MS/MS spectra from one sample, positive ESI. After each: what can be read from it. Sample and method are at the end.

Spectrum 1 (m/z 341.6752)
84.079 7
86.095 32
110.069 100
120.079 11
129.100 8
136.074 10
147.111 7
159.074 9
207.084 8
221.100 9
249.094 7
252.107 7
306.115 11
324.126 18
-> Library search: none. No confident formula. Small ions: 86.095 C5H12N+, 84.079 C5H10N+. Eluted at 2.9 min.

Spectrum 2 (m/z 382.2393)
86.095 5 C5H12N+
110.069 100 C5H8N3+
111.072 7
136.073 3
138.064 5
178.131 34
179.134 4
206.125 4
223.152 44
224.155 6
251.147 16
382.240 3 C18H32N5O4+ precursor
-> Likely formula C18H31N5O4 ([M+H]+, ion C18H32N5O4+). Class: Polypeptides. Eluted at 3.0 min.
Ranked candidates for C18H31N5O4 [M+H]+: 9% CCC(C)C(NC(=O)C(NC(=O)C(N)Cc1cnc[nH]1)C(C)CC)C(=O)O | 4% CC(C)CC(NC(=O)C(CC(C)C)NC(=O)C(N)Cc1cnc[nH]1)C(=O)O | 3% CCC(C)C(NC(=O)C(N)Cc1cnc[nH]1)C(=O)NC(CC(C)C)C(=O)O | 84% other

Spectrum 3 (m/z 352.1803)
70.064 8 C4H8N+
84.079 8 C5H10N+
86.095 84 C5H12N+
110.069 16 C3H9N3Na+
120.078 16
123.042 10
129.100 8
136.072 65
143.115 100
144.119 8
147.111 10 C6H15N2O2+
165.052 37
173.125 16
182.077 18
-> Likely formula C15H27N3O5 ([M+Na]+, ion C15H27N3NaO5+). This ion alone may not settle the call. Eluted at 3.1 min.

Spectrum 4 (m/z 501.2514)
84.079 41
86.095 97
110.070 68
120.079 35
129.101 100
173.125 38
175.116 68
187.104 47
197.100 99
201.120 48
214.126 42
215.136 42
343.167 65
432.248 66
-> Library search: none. No confident formula. Small ions: 86.095 C5H12N+, 84.079 C5H10N+. Eluted at 3.0 min.

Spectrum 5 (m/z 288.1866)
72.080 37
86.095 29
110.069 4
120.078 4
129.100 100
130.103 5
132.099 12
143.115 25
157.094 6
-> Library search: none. No confident formula. Small ions: 86.095 C5H12N+, 72.080 C4H10N+. Eluted at 3.1 min.

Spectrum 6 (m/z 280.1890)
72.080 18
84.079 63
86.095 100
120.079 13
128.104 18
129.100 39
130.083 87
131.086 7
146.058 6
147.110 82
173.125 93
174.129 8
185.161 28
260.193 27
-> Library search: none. No confident formula. Small ions: 86.095 C5H12N+, 84.079 C5H10N+, 72.080 C4H10N+. Eluted at 3.1 min.

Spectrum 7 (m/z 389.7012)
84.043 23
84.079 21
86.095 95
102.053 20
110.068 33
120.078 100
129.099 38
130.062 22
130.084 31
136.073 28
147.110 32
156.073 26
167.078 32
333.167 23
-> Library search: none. No confident formula. Small ions: 86.095 C5H12N+. Eluted at 3.2 min.

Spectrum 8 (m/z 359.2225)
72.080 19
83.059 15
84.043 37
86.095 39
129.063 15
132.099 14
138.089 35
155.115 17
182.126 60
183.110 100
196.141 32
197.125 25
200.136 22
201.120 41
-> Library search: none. No confident formula. Small ions: 86.095 C5H12N+, 72.080 C4H10N+. Eluted at 3.0 min.

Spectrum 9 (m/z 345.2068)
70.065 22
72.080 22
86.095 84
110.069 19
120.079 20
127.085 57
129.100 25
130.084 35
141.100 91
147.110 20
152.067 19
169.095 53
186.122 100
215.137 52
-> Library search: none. No confident formula. Small ions: 86.095 C5H12N+, 72.080 C4H10N+, 70.065 C4H8N+. Eluted at 3.0 min.

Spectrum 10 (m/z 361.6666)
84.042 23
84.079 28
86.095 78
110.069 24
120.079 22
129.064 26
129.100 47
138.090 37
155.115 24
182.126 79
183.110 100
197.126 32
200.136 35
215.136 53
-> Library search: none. No confident formula. Small ions: 86.095 C5H12N+. Eluted at 3.0 min.

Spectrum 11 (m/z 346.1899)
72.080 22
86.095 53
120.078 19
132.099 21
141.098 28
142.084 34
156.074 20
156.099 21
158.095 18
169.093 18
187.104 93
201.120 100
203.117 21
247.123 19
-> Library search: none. No confident formula. Small ions: 86.095 C5H12N+, 72.080 C4H10N+. Eluted at 3.1 min.

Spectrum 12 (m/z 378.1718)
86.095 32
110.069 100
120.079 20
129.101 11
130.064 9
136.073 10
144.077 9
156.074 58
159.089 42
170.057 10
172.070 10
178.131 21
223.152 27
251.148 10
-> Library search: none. No confident formula. Small ions: 86.095 C5H12N+. Eluted at 3.0 min.

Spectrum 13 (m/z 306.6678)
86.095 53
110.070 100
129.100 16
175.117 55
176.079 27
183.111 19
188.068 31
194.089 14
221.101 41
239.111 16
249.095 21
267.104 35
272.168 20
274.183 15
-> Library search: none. No confident formula. Small ions: 86.095 C5H12N+. Eluted at 2.9 min.

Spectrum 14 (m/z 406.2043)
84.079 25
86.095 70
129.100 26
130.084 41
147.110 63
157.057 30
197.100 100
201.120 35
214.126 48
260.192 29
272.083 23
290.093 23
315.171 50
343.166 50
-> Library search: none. No confident formula. Small ions: 86.095 C5H12N+, 84.079 C5H10N+. Eluted at 3.1 min.

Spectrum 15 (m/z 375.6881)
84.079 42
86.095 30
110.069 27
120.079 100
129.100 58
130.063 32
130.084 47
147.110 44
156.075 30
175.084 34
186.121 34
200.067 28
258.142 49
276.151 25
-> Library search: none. No confident formula. Small ions: 86.095 C5H12N+, 84.079 C5H10N+. Eluted at 2.9 min.

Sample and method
Sample origin: Mus musculus
MS platform: maXis
Preparation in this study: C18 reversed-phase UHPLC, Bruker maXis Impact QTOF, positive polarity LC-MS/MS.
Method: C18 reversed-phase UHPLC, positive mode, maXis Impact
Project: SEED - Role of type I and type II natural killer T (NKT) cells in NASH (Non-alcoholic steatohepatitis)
